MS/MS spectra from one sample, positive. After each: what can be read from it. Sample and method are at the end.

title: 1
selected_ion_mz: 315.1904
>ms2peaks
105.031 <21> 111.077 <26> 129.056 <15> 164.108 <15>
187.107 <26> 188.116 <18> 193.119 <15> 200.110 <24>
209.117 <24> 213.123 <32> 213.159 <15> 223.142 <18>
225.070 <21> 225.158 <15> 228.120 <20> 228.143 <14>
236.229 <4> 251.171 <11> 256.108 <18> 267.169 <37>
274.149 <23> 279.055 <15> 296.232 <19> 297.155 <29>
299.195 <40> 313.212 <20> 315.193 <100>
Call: Candidate ion formulas, none certain: C15H27N2O5+ 0.16. tR 4.2 min.

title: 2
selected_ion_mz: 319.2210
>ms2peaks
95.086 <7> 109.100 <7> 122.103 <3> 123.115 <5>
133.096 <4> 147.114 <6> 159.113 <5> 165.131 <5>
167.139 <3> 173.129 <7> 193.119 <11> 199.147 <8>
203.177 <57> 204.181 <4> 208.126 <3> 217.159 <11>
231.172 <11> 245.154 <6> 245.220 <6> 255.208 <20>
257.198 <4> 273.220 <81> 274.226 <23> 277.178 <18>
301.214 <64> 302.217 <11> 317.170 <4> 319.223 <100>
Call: Candidate ion formulas, none certain: C15H31N2O5+ 0.59. The first would be C15H30N2O5 as [M+H]+. Under C15H31N2O5+: fragments: 301.214 C15H29N2O4+, 277.178 C12H25N2O5+, 273.220 C14H29N2O3+, 255.208 C14H27N2O2+, 245.220 C13H29N2O2+, 231.172 C11H23N2O3+, 203.177 C10H23N2O2+, 193.119 C7H17N2O4+, 173.129 C8H17N2O2+, 159.113 C7H15N2O2+, 147.114 C6H15N2O2+, 133.096 C5H13N2O2+, 109.100 C8H13+, 95.086 C7H11+. tR 4.3 min.

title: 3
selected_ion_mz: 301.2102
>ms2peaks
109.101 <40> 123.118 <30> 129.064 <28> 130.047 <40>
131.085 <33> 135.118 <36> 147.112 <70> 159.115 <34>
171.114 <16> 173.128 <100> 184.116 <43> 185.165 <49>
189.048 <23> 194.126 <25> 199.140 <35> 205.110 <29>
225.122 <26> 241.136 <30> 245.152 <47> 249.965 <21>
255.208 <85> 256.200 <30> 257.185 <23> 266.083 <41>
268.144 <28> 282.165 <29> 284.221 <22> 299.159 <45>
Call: Candidate ion formulas, none certain: C15H29N2O4+ 0.47. Small ions: 135.118 C10H15+, 123.118 C9H15+. tR 4.3 min.

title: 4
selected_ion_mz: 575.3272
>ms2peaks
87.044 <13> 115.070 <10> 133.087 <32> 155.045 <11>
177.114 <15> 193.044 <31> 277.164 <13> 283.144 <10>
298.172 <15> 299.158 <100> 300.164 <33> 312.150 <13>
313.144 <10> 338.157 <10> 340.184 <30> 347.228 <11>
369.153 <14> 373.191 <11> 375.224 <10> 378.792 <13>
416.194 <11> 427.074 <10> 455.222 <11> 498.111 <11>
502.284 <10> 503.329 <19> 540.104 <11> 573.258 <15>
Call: Ion formula probably C34H48NaO6+. Another ion of the same compound would help confirm this. tR 4.3 min.
Peak formulas, by exact mass: 299.158 = C17H24NaO3+; 277.164 = C13H25O6+; 155.045 = C9H8NaO+; 87.044 = C4H7O2+

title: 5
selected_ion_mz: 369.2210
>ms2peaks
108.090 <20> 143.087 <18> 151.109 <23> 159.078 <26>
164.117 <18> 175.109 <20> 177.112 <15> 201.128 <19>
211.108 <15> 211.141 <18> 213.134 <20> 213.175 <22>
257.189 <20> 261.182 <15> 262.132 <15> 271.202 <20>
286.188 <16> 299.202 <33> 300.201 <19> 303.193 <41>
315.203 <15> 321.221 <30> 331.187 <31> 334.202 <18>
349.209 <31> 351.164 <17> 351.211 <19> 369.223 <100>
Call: Neutral losses: H2O to 351.211. tR 4.3 min.

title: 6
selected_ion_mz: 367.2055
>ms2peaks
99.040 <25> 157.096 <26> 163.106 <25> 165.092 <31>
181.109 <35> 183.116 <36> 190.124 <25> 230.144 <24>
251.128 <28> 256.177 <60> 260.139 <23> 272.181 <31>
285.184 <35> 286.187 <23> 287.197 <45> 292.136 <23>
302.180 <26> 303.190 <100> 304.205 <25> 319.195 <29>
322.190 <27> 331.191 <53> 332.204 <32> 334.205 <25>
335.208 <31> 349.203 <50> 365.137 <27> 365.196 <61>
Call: Neutral losses: CH2O2 + H2O to 303.190. Small ions: 163.106 C6H15N2O3+. tR 4.3 min.

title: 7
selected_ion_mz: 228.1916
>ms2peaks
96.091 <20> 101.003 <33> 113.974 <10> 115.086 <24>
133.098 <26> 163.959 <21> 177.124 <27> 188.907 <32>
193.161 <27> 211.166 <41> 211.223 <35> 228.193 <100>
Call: Neutral losses: NH3 to 211.166. tR 4.4 min.

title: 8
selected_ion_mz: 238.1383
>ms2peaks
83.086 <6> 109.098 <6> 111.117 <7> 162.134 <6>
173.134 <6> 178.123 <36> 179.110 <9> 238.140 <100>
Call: Small ions: 111.117 C8H15+, 83.086 C6H11+. tR 4.5 min.

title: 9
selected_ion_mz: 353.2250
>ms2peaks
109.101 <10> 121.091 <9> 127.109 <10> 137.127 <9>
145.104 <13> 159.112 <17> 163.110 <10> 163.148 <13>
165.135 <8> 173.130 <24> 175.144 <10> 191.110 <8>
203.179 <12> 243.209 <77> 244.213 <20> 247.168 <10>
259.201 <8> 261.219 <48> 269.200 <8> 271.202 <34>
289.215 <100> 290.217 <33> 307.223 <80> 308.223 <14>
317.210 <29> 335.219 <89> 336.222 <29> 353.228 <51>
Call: Ion formula probably C20H31O5+. The selected precursor is its M+2 isotope peak. tR 4.5 min.

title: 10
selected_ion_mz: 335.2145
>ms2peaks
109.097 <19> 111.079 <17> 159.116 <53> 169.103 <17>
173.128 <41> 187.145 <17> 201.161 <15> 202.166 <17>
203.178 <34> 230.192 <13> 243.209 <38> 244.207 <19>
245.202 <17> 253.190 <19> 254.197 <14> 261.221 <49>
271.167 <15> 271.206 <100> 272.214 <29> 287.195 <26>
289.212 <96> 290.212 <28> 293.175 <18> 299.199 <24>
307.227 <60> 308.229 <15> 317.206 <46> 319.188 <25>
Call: Neutral losses: H2O to 317.206, CH2O2 to 289.212. tR 4.5 min.

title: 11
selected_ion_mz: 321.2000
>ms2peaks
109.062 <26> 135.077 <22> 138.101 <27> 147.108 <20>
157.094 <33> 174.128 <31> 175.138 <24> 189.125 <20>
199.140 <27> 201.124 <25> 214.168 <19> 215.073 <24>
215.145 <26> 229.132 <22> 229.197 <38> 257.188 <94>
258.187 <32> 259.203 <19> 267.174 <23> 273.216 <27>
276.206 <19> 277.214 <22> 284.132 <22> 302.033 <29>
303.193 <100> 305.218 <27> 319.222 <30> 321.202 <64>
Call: No annotation. tR 4.5 min.

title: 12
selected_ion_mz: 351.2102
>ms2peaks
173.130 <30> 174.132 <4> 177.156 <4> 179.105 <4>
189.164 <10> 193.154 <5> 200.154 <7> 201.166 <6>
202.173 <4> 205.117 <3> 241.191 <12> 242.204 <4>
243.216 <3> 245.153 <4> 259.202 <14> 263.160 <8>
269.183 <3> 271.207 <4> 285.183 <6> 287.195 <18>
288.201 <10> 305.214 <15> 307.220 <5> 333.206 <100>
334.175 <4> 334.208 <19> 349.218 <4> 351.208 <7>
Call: Ion formula probably C20H29O5+. The selected precursor is its M+2 isotope peak. tR 4.6 min.

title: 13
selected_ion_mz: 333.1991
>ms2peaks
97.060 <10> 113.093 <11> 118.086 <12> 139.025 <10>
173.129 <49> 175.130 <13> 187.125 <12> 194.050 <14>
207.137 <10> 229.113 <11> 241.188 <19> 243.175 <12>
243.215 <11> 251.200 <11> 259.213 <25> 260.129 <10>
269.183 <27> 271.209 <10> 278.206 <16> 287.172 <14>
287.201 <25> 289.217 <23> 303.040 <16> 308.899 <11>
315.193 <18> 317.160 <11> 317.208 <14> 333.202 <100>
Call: Neutral losses: CH2O2 + H2O to 269.183. Small ions: 118.086 C5H12NO2+. tR 4.7 min.

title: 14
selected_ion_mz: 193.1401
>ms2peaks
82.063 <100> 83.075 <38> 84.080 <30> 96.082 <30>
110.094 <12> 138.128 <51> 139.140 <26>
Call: Small ions: 84.080 C5H10N+. Commonly read as 84.080 (lysine or pipecolate immonium), though other structures fit. tR 4.7 min.

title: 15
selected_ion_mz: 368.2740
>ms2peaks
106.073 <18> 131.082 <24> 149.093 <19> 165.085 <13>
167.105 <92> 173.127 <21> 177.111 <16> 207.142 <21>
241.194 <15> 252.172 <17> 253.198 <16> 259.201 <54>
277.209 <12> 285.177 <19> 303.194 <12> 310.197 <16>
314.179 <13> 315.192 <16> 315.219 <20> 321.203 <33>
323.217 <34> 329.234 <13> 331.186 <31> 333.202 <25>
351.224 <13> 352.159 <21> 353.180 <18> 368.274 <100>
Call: Neutral losses: C2H7N to 323.217, C3H9NO2 to 277.209. tR 4.8 min.

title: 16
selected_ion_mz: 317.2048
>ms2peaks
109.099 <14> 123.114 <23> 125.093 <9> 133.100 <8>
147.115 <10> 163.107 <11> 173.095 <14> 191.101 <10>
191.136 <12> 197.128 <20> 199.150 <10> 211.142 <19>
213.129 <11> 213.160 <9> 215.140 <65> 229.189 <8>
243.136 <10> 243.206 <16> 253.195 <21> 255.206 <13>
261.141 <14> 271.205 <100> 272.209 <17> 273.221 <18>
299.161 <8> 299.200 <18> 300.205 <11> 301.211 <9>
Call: Candidate ion formulas, none certain: C18H30NaO3+ 0.09. Neutral losses: C4H8 to 261.141, C2H2O3 to 243.206. tR 4.8 min.

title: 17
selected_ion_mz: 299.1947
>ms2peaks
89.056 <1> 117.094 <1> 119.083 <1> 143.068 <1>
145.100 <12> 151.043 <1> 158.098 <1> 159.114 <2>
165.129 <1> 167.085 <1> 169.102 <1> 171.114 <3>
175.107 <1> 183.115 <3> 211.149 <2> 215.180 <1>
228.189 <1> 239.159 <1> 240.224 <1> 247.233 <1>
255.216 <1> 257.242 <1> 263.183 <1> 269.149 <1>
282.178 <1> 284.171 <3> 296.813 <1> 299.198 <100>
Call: Candidate ion formulas, none certain: C15H27N2O4+ 0.12. tR 4.9 min.

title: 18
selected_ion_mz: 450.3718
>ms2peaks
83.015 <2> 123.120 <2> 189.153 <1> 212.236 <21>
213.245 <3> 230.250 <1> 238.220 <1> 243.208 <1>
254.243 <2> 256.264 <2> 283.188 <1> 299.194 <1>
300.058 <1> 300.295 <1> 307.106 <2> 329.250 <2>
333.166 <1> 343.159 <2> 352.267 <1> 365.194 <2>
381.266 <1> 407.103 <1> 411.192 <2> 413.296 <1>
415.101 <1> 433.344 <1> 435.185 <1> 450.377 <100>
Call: Candidate ion formulas, none certain: C31H48NO+ 0.71. Under C31H48NO+: fragment formulas: 433.344 C31H45O+, 352.267 C24H34NO+, 256.264 C16H34NO+, 243.208 C18H27+, 230.250 C14H32NO+, 212.236 C14H30N+. tR 5.0 min.

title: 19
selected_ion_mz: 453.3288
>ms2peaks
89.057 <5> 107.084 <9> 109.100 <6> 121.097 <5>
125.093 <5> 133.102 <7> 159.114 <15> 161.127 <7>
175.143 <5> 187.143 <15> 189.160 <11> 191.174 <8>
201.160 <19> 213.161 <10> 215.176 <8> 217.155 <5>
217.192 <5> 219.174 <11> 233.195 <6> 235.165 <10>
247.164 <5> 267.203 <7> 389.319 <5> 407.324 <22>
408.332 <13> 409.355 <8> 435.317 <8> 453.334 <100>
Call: Candidate ion formulas, none certain: C25H45N2O5+ 0.65. The first would be C25H44N2O5 as [M+H]+. Under C25H45N2O5+: peaks explained: 435.317 C25H43N2O4+, 407.324 C24H43N2O3+, 389.319 C24H41N2O2+, 267.203 C15H27N2O2+, 247.164 C11H23N2O4+, 235.165 C10H23N2O4+, 219.174 C15H23O+, 217.192 C11H25N2O2+, 217.155 C10H21N2O3+, 215.176 C11H23N2O2+, 213.161 C11H21N2O2+, 201.160 C10H21N2O2+, 191.174 C9H23N2O2+, 189.160 C9H21N2O2+, 187.143 C9H19N2O2+, 175.143 C8H19N2O2+, 161.127 C7H17N2O2+, 159.114 C7H15N2O2+, 133.102 C10H13+, 121.097 C4H13N2O2+, 109.100 C8H13+, 107.084 C8H11+. Neutral losses: H2O to 435.317, CH2O2 to 407.324. tR 5.0 min.

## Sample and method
Organism: Homo sapiens
MS platform: maXis
Study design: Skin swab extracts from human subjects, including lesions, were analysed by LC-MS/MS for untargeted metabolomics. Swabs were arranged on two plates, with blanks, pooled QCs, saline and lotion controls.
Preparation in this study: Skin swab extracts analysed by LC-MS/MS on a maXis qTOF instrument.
Material: skin swab extract
Project: skin swabs
Keywords: skin swabs, lesions
MassIVE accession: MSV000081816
